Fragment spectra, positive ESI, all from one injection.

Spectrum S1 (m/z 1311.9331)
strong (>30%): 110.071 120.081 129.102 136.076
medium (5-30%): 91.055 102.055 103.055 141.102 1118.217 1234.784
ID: By mass alone: 141.102 C7H13N2O+, 136.076 C8H10NO+, 129.102 C6H13N2O+, 120.081 C8H10N+, 110.071 C5H8N3+, 103.055 C8H7+, 102.055 C4H8NO2+, 91.055 C7H7+. No confident formula. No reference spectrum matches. RT 6.1 min.

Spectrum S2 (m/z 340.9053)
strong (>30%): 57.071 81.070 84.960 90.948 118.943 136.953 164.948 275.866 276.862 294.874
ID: By mass alone: 81.070 C6H9+. No confident formula. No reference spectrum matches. RT 6.1 min.

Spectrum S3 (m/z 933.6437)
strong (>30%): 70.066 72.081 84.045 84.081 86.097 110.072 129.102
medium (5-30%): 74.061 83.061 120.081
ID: By mass alone: 129.102 C6H13N2O+, 120.081 C8H10N+, 110.072 C5H8N3+, 86.097 C5H12N+, 84.081 C5H10N+, 84.045 C4H6NO+, 72.081 C4H10N+, 70.066 C4H8N+. No confident formula. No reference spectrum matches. RT 6.1 min.

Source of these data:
Instrument: Q Exactive Plus
Study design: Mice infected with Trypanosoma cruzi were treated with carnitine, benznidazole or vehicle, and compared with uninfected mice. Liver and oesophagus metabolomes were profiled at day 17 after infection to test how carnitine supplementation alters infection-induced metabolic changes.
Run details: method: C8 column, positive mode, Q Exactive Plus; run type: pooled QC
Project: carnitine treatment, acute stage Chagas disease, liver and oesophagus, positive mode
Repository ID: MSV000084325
